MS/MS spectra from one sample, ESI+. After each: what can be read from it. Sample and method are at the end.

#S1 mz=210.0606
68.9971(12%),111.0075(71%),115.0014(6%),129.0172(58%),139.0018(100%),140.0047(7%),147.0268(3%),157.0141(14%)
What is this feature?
[M+NH4]+ of C6H8O7; best candidate, uncertain: Citric acid, O=C(O)CC(O)(CC(=O)O)C(=O)O. This ion alone may not settle the call. (p = 0.51). Retention time: 22 s.

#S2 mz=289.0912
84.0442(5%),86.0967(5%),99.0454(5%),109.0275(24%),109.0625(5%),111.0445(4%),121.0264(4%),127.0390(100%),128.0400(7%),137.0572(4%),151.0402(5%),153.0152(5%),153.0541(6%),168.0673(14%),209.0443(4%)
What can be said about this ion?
Losses from the precursor: C6H10O5 to 127.0390, C6H12O6 to 109.0275. By mass alone: 127.0390 C6H7O3+. No formula scored well. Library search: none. Retention time: 28 s.

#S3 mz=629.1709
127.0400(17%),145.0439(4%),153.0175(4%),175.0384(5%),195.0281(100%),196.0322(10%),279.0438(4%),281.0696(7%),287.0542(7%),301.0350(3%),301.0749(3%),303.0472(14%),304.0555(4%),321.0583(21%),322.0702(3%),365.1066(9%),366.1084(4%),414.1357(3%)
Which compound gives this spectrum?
Best ion formula, uncertain: C27H33O17+. (p = 0.70). Retention time: 38 s.

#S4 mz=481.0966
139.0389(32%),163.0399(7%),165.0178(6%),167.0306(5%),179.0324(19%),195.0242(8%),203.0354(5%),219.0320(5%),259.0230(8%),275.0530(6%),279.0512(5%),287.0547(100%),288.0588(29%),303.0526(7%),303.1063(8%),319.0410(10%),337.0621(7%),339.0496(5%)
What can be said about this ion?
By mass alone: 139.0389 C7H7O3+. Tentative formulas, best first: C15H22N4O12P+, score 0.34. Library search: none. Retention time: 39 s.

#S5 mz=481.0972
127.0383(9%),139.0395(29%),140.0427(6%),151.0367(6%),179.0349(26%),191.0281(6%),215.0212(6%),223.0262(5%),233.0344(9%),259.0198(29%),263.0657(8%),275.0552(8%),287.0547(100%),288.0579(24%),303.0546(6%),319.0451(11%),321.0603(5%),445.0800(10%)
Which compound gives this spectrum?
Losses from the precursor: C6H10O5 to 319.0451. By mass alone: 139.0395 C7H7O3+. No formula scored well. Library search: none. Retention time: 43 s.

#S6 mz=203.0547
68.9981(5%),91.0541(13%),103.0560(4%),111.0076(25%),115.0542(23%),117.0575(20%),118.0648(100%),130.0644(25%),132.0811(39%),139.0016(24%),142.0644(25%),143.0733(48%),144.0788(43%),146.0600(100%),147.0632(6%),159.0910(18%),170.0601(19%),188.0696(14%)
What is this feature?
The ion is C8H11O6+. A better scan would help confirm this. Some main peaks are unassigned, so the spectrum may be mixed. Retention time: 48 s.

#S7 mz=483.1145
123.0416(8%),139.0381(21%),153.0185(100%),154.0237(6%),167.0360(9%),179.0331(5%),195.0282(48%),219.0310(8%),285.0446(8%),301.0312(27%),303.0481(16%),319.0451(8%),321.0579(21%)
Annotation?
No formula scored well. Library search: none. Retention time: 82 s.

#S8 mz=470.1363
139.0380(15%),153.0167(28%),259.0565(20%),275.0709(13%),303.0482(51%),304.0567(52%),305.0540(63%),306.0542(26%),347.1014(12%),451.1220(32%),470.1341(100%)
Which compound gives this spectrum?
Tentative formulas, best first: C21H25N3NaO6S+, score 0.08. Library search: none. Retention time: 95 s.

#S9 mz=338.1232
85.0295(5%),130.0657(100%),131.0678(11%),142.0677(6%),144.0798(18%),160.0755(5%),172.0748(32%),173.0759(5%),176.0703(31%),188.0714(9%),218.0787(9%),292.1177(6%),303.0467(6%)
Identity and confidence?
Losses from the precursor: C6H10O5 to 176.0703. [M+H]+ of C16H19NO7; best candidate, uncertain: N-glucopyranosyl indole-3-acetic acid, O=C(O)Cc1cn(C2OC(CO)C(O)C(O)C2O)c2ccccc12. (p = 0.67). Retention time: 176 s.
Structure candidates for C16H19NO7 [M+H]+, most likely first: N-glucopyranosyl indole-3-acetic acid, O=C(O)Cc1cn(C2OC(CO)C(O)C(O)C2O)c2ccccc12 (0.67) | not listed (0.33)

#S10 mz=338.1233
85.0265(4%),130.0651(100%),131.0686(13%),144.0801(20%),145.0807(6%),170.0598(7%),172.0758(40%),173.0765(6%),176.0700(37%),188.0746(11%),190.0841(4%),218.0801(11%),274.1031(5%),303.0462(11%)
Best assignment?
Losses from the precursor: C6H10O5 to 176.0700. [M+H]+ of C16H19NO7; best candidate, uncertain: N-glucopyranosyl indole-3-acetic acid, O=C(O)Cc1cn(C2OC(CO)C(O)C(O)C2O)c2ccccc12. (p = 0.67). Retention time: 178 s.
Structure candidates for C16H19NO7 [M+H]+, most likely first: N-glucopyranosyl indole-3-acetic acid, O=C(O)Cc1cn(C2OC(CO)C(O)C(O)C2O)c2ccccc12 (0.67) | not listed (0.33)

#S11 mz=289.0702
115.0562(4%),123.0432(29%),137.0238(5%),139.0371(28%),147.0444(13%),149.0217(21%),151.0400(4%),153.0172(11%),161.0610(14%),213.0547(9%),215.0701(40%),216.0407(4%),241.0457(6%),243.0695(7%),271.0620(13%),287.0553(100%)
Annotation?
Losses from the precursor: C2H2O3 to 215.0701. Best ion formula, uncertain: C15H13O6+. May be an in-source fragment. Retention time: 182 s.

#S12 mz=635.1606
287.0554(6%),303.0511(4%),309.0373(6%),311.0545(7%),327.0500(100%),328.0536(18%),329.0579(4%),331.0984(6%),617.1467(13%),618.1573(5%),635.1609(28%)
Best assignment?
Ion C27H32NaO16+, likely [M+Na]+ of C27H32O16; structure open. (p = 0.72). Retention time: 187 s.

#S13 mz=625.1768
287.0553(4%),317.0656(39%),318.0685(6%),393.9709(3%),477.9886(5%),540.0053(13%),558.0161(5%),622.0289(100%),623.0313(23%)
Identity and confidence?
The ion is C28H33O16+. Some main peaks are unassigned, so the spectrum may be mixed. Retention time: 189 s.

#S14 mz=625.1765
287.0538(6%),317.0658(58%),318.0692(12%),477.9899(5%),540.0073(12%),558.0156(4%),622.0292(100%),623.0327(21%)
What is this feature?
The ion is C28H33O16+. Some main peaks are unassigned, so the spectrum may be mixed. Retention time: 191 s.

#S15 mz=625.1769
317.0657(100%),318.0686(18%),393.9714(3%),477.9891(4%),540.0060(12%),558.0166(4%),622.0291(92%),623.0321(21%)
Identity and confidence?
The ion is C28H33O16+. Some main peaks are unassigned, so the spectrum may be mixed. Retention time: 194 s.

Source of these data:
Source given for the study: food metagenome
MS platform: maXis
Method: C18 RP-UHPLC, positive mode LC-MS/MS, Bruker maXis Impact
Food description: cassis pate de fruit
Extract: ethanol
Dataset: GFOP - Food - Plate22 grain complex
